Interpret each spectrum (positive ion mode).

{"id": "F1", "precursor_mz": 663.1526, "z": "1+", "data": {"52.0644": 2,"176.0850": 2,"185.0422": [20, "C6H10NaO5+"],"197.1870": 2,"338.0374": 3,"339.0457": 11,"405.9672": 2,"501.1003": [100, "C22H22NaO12+ loss of C6H10O5"],"663.1524": [72, "precursor"]}}
Assignment: C28H32NaO17+; most likely C28H32O17 as [M+Na]+. No structure assigned. Confidence 0.99. Retention time: 2.0 min.
Possible structures for C28H32O17 [M+Na]+ (probability): 0.18 Isorhamnetin-3,7-di-O-glucoside, COc1cc(-c2oc3cc(OC4OC(CO)C(O)C(O)C4O)cc(O)c3c(=O)c2OC2OC(CO)C(O)C(O)C2O)ccc1O; 0.10 COc1cc(-c2oc3cc(O)cc(O)c3c(=O)c2OC2OC(CO)C(O)C(O)C2O)ccc1OC1OC(CO)C(O)C(O)C1O; 0.72 none of these

{"id": "F2", "precursor_mz": 785.2132, "z": "1+", "data": {"70.0860": 3,"82.9097": 3,"85.0287": [7, "C4H5O2+"],"97.0287": 3,"100.8525": 3,"126.9951": 3,"127.0391": [11, "C6H7O3+"],"225.2630": 3,"259.2155": 3,"267.3346": 3,"317.0654": [100, "C16H13O7+"],"327.0401": 4,"479.1199": [12, "C22H23O12+"],"545.9028": 3,"578.6382": 3}}
Assignment: C34H41O21+; most likely C34H40O21 as [M+H]+. No structure assigned. Confidence 0.85. Retention time: 3.9 min.

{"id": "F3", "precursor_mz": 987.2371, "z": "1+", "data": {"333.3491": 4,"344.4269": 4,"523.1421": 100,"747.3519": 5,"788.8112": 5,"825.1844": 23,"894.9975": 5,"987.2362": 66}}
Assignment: Ion formula probably C43H48NaO25+. Much of the strong signal is not assigned to this ion. Retention time: 3.9 min.

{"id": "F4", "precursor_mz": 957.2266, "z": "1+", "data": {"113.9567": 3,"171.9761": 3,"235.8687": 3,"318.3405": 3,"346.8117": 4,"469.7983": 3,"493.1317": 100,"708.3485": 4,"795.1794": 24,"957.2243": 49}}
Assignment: C42H46NaO24+; most likely C42H46O24 as [M+Na]+. No structure assigned. Confidence 0.81. Retention time: 3.9 min.
Possible structures for C42H46O24 [M+Na]+ (probability): 0.09 COc1cc(C=CC(=O)OC2C(OC3C(Oc4c(-c5ccc(O)c(O)c5)oc5cc(OC6OC(CO)C(O)C(O)C6O)cc(O)c5c4=O)OC(CO)C(O)C3O)OCC(O)C2O)ccc1O; 0.05 O=C(C=Cc1ccc(O)cc1)OC1C(CO)OC(OCC2OC(Oc3c(-c4ccc(O)c(O)c4)oc4cc(OC5OC(CO)C(O)C(O)C5O)cc(O)c4c3=O)C(O)C(O)C2O)C(O)C1O (in silico); 0.86 none of these

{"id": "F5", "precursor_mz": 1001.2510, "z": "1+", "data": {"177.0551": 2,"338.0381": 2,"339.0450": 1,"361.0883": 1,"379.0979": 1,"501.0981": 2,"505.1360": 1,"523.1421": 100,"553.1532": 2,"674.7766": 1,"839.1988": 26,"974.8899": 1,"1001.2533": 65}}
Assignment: Ion formula probably C44H50NaO25+. Much of the strong signal is not assigned to this ion. Retention time: 4.0 min.

{"id": "F6", "precursor_mz": 979.2688, "z": "1+", "data": {"145.0285": 3,"177.0546": [44, "C10H9O3+"],"207.0652": 3,"287.0549": [6, "C15H11O6+"],"317.0653": [100, "C16H13O7+"],"321.0966": 3,"339.1073": 3,"479.1184": [17, "C22H23O12+"]}}
Assignment: [M+H]+ of C44H50O25; a weak lead is COc1cc(C=CC(=O)OCC2OC(OC3C(Oc4c(-c5ccc(O)c(OC)c5)oc5cc(OC6OC(CO)C(O)C(O)C6O)cc(O)c5c4=O)OC(CO)C(O)C3O)C(O)C(O)C2O)ccc1O or something close to it. Confidence 0.52. Retention time: 4.0 min.
Possible structures (probability): 0.23 COc1cc(C=CC(=O)OCC2OC(OC3C(Oc4c(-c5ccc(O)c(OC)c5)oc5cc(OC6OC(CO)C(O)C(O)C6O)cc(O)c5c4=O)OC(CO)C(O)C3O)C(O)C(O)C2O)ccc1O as [M+H]+; 0.04 COc1cc(C=CC(=O)OCC2OC(Oc3cc4c(OC5OC(CO)C(O)C(O)C5O)cc(O)cc4[o+]c3-c3cc(O)c(O)c(OC)c3)C(OC3OC(CO)C(O)C(O)C3O)C(O)C2O)ccc1O as [M]+ (in silico); 0.73 none of these

{"id": "F7", "precursor_mz": 941.2318, "z": "1+", "data": {"114.9489": 2,"177.0524": 3,"295.2086": 2,"409.2618": 2,"493.1320": [100, "C21H26NaO12+"],"605.8559": 2,"608.5492": 3,"658.8337": 3,"747.8481": 3,"773.4766": 3,"777.3815": 3,"779.1788": [30, "C36H36NaO18+ loss of C6H10O5"],"941.2318": [64, "precursor"]}}
Assignment: C42H46NaO23+; most likely C42H46O23 as [M+Na]+. No structure assigned. Confidence 0.79. Retention time: 4.1 min.

{"id": "F8", "precursor_mz": 927.4952, "z": "1+", "data": {"85.0290": [25, "C4H5O2+"],"97.0289": [11, "C5H5O2+"],"133.0498": [8, "C5H9O4+"],"135.1169": [6, "C10H15+"],"145.0495": 16,"147.1169": [9, "C11H15+"],"161.1328": [6, "C12H17+"],"165.1270": [9, "C11H17O+"],"173.1324": [8, "C13H17+"],"179.1427": [6, "C12H19O+"],"187.1484": [8, "C14H19+"],"193.1579": 7,"199.1483": [7, "C15H19+"],"203.1423": 10,"205.1580": 8,"209.1532": [18, "C13H21O2+"],"213.1643": [7, "C16H21+"],"215.1790": [6, "C16H23+"],"217.1586": [7, "C15H21O+"],"219.1744": [6, "C15H23O+"],"257.1892": [7, "C18H25O+"],"271.2065": [7, "C19H27O+"],"283.2041": 10,"301.2137": 6,"377.2813": 8,"395.2939": [7, "C27H39O2+"],"405.3131": 20,"417.3158": [19, "C30H41O+"],"423.3262": [11, "C29H43O2+"],"435.3262": [57, "C30H43O2+"],"453.2719": [6, "C21H41O10+"],"453.3362": [100, "C30H45O3+"],"471.3466": [60, "C30H47O4+"],"585.3771": [9, "C35H53O7+"],"597.3774": [9, "C36H53O7+"],"615.3924": [9, "C36H55O8+"]}}
Assignment: C47H75O18+; most likely C47H74O18 as [M+H]+. No structure assigned. Confidence 0.72. Retention time: 4.2 min.

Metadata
Species: Anthyllis vulneraria
Instrument: Orbitrap Fusion
Setting: botanical garden, adult live plants
Dataset: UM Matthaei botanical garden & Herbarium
